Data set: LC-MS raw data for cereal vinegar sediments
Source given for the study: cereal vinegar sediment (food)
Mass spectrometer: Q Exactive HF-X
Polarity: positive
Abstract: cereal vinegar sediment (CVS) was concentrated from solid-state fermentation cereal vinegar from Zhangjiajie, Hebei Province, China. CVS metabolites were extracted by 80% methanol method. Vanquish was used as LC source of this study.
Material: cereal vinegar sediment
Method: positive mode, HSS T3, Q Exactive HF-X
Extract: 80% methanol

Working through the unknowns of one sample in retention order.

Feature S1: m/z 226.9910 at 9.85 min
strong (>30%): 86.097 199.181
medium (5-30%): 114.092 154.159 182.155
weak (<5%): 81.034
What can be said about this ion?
Unknown.

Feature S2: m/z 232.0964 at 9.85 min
strong (>30%): 214.108 232.097 [C13H14NO3+ precursor]
medium (5-30%): 81.034 [C5H5O+] 86.097 88.077 100.076 [C5H10NO+] 109.029 [C6H5O2+] 123.045 [C7H7O2+] 151.039 [C8H7O3+ (loss of C5H7N)] 171.045 [C11H7O2+ (loss of C2H7NO)] 180.050 186.092 [C12H12NO+ (loss of CH2O2)] 189.056 [C11H9O3+ (loss of C2H5N)] 191.070 [C11H11O3+ (loss of C2H3N)] 204.066 [C11H10NO3+ (loss of C2H4)] 204.102 [C12H14NO2+ (loss of CO)] 208.956 214.087 [C13H12NO2+ (loss of H2O)] 214.144 220.029
weak (<5%): 72.082 190.088 [C11H12NO2+ (loss of C2H2O)]
What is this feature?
Ion formula C13H14NO3+; adduct and structure open. (p = 0.99)

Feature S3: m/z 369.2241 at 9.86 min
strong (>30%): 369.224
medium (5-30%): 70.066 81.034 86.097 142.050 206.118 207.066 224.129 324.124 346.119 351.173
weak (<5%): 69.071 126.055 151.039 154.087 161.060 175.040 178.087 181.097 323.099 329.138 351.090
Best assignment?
Fragments with one fitting formula: 154.087 C8H12NO2+, 142.050 C6H8NO3+, 86.097 C5H12N+, 81.034 C5H5O+, 70.066 C4H8N+, 69.071 C5H9+. Often a marker: 86.097 (leucine or isoleucine immonium), 70.066 (proline immonium); isomers are possible.

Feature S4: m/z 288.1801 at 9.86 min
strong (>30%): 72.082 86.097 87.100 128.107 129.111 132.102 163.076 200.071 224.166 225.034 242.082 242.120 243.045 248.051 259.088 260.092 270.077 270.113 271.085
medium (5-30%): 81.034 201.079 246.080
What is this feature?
Mass differences fit CH2O2 + H2O to 224.166. Fragments with one fitting formula: 132.102 C6H14NO2+, 128.107 C7H14NO+, 86.097 C5H12N+, 81.034 C5H5O+, 72.082 C4H10N+. Often a marker: 86.097 (leucine or isoleucine immonium); isomers are possible.

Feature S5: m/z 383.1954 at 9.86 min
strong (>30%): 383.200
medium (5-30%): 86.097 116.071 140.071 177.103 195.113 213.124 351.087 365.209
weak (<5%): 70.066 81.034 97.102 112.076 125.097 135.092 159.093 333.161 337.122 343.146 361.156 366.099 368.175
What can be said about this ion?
Fragments with one fitting formula: 159.093 C10H11N2+, 140.071 C7H10NO2+, 135.092 C8H11N2+, 125.097 C8H13O+, 116.071 C5H10NO2+, 112.076 C6H10NO+, 97.102 C7H13+, 86.097 C5H12N+, 81.034 C5H5O+, 70.066 C4H8N+. Often a marker: 86.097 (leucine or isoleucine immonium), 70.066 (proline immonium); isomers are possible.

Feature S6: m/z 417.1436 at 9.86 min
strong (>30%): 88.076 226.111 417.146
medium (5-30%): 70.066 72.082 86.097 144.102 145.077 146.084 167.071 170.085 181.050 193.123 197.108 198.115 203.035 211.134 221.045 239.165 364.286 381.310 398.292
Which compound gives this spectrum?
Ranked ion formulas (unconfirmed): C16H25N4O7S+, score 0.16; C24H21N2O5+, score 0.08. Fragments with one fitting formula: 145.077 C9H9N2+, 88.076 C4H10NO+, 86.097 C5H12N+, 70.066 C4H8N+.

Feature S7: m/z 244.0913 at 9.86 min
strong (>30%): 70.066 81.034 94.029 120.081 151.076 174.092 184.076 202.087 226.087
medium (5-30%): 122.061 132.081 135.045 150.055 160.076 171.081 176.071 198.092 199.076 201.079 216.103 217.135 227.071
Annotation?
Fragments with one fitting formula: 171.081 C12H11O+, 132.081 C9H10N+.

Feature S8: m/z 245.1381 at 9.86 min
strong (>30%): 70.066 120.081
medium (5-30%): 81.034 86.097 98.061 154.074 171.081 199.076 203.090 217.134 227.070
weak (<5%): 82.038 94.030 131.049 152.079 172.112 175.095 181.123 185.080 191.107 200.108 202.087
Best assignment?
Fragments with one fitting formula: 120.081 C8H10N+, 98.061 C5H8NO+, 86.097 C5H12N+, 81.034 C5H5O+, 70.066 C4H8N+. Often a marker: 120.081 (phenylalanine immonium), 70.066 (proline immonium); isomers are possible.

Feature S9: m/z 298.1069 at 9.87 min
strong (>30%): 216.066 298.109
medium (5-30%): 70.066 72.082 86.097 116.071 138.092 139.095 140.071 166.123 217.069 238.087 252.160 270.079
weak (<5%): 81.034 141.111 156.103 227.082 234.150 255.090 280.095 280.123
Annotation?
Ranked ion formulas (unconfirmed): C17H16NO4+, score 0.96. Top candidate: [M+H]+ of C17H15NO4. Assuming C17H16NO4+: main product ions: 238.087 C15H12NO2+, 216.066 C12H10NO3+, 140.071 C7H10NO2+, 116.071 C5H10NO2+, 81.034 C5H5O+, 70.066 C4H8N+.

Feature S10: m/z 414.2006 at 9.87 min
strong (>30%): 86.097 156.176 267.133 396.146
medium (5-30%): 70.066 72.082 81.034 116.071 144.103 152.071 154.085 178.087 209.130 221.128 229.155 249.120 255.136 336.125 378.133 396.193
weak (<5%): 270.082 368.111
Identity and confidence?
Fragments with one fitting formula: 156.176 C10H22N+, 144.103 C7H14NO2+, 116.071 C5H10NO2+, 86.097 C5H12N+, 81.034 C5H5O+, 72.082 C4H10N+, 70.066 C4H8N+. Often a marker: 86.097 (leucine or isoleucine immonium), 70.066 (proline immonium); isomers are possible.

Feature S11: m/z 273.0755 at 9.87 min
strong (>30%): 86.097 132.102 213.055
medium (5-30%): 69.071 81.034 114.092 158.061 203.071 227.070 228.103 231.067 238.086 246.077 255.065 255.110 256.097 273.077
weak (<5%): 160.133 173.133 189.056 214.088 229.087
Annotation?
Mass differences fit CH2O2 to 227.070, C2H4O2 to 213.055. Fragments with one fitting formula: 132.102 C6H14NO2+, 114.092 C6H12NO+, 86.097 C5H12N+, 81.034 C5H5O+, 69.071 C5H9+. Often a marker: 86.097 (leucine or isoleucine immonium); isomers are possible.

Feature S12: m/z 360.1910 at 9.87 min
strong (>30%): 70.066 [C4H8N+] 263.140 [C14H19N2O3+ (loss of C5H7NO)]
medium (5-30%): 86.097 [C5H12N+] 98.061 [C5H8NO+] 126.056 [C6H8NO2+] 200.128 [C10H18NO3+] 201.131 272.091
weak (<5%): 81.034 87.100 105.070 120.081 137.060 [C8H9O2+] 152.107 166.053 167.118 195.113 [C10H15N2O2+] 202.087 264.141 296.186 342.083 342.134
Annotation?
[M+H]+ of C19H25N3O4; a weak lead is Pro-Pro-Phe, O=C(O)C(Cc1ccccc1)NC(=O)C1CCCN1C(=O)C1CCCN1 or something close to it. Class: Polypeptides. (p = 0.52).
Possible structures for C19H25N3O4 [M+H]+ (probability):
  Pro-Pro-Phe, O=C(O)C(Cc1ccccc1)NC(=O)C1CCCN1C(=O)C1CCCN1: 0.49
  none of these: 0.51

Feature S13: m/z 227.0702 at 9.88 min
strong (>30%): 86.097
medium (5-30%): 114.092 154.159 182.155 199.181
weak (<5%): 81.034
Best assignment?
Fragments with one fitting formula: 86.097 C5H12N+. Often a marker: 86.097 (leucine or isoleucine immonium); isomers are possible.

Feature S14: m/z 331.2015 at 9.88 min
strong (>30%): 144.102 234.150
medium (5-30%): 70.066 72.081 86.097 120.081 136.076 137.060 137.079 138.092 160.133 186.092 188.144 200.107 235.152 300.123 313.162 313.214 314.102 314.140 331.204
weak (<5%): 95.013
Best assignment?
Ranked ion formulas (unconfirmed): C19H27N2O3+, score 0.72. Top candidate: [M+H]+ of C19H26N2O3. Assuming C19H27N2O3+: assigned ions: 234.150 C14H20NO2+, 200.107 C13H14NO+, 188.144 C13H18N+, 186.092 C12H12NO+, 160.133 C8H18NO2+, 144.102 C7H14NO2+, 138.092 C8H12NO+, 137.060 C8H9O2+, 136.076 C8H10NO+, 120.081 C8H10N+, 95.013 C5H3O2+, 86.097 C5H12N+, 72.081 C4H10N+, 70.066 C4H8N+.

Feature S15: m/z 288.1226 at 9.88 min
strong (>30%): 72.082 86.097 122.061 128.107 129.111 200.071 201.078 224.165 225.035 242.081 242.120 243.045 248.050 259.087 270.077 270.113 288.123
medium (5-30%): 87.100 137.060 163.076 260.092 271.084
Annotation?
C16H18NO4+; most likely C16H17NO4 as [M+H]+. No structure assigned.

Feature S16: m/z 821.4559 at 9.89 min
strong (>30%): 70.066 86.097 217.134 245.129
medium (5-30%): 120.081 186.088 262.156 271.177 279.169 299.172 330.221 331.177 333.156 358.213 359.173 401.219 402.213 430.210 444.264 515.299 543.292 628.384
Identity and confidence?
Fragments with one fitting formula: 120.081 C8H10N+, 86.097 C5H12N+, 70.066 C4H8N+. Often a marker: 86.097 (leucine or isoleucine immonium), 70.066 (proline immonium); isomers are possible.

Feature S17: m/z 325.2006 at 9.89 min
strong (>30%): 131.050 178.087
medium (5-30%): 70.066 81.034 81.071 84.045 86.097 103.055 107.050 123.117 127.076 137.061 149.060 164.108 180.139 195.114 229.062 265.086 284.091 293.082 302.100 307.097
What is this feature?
Fragments with one fitting formula: 164.108 C10H14NO+, 137.061 C8H9O2+, 127.076 C7H11O2+, 123.117 C9H15+, 107.050 C7H7O+, 103.055 C8H7+, 84.045 C4H6NO+, 81.071 C6H9+, 81.034 C5H5O+, 70.066 C4H8N+.

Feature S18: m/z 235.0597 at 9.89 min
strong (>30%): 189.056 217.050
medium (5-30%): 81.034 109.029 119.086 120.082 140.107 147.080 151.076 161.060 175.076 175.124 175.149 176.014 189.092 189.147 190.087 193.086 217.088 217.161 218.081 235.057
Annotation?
Mass differences fit H2O to 217.050, CH2O2 to 189.056. Fragments with one fitting formula: 109.029 C6H5O2+, 81.034 C5H5O+.

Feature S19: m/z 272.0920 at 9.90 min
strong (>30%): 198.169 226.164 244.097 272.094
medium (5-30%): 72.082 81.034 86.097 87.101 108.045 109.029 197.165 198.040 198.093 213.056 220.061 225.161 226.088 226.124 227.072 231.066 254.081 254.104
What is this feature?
Ion formula probably C15H14NO4+.

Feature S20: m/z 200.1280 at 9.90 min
strong (>30%): 154.087 [C8H12NO2+ (loss of C2H6O)] 200.128 [C10H18NO3+ precursor]
medium (5-30%): 86.097 [C5H12N+] 126.092 [C7H12NO+ (loss of C3H6O2)] 128.951 155.163 182.118 [C10H16NO2+ (loss of H2O)]
weak (<5%): 106.993 125.003 130.050 135.946 154.159 155.090 158.004 158.962 159.007 172.075 182.081
Annotation?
C10H18NO3+; most likely C10H17NO3 as [M+H]+. No structure assigned. (p = 0.85)

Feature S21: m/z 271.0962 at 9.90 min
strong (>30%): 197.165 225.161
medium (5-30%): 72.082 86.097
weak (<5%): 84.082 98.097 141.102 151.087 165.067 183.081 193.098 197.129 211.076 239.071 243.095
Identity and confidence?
Ion formula C16H15O4+; adduct and structure open. Another ion of the same compound would help confirm this. Some main peaks are unassigned, so the spectrum may be mixed.

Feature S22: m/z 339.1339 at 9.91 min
strong (>30%): 109.029 [C6H5O2+] 142.050 [C6H8NO3+] 165.104 [C9H13N2O+] 177.055 [C10H9O3+] 180.103 [C10H14NO2+] 196.134 198.092 [C13H12NO+] 210.092 [C14H12NO+] 226.106 240.123 339.133 [C19H19N2O4+ precursor]
medium (5-30%): 81.034 [C5H5O+] 86.097 [C5H12N+] 95.050 [C6H7O+] 114.056 [C5H8NO2+] 147.092 [C9H11N2+] 164.108 [C10H14NO+] 182.097 [C13H12N+] 243.114 [C14H15N2O2+ (loss of C5H4O2)] 257.057 [C13H9N2O4+ (loss of C6H10)] 293.187 294.114 [C18H16NO3+ (loss of CH3NO)]
Which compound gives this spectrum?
C19H19N2O4+; most likely C19H18N2O4 as [M+H]+. No structure assigned. (p = 0.80)
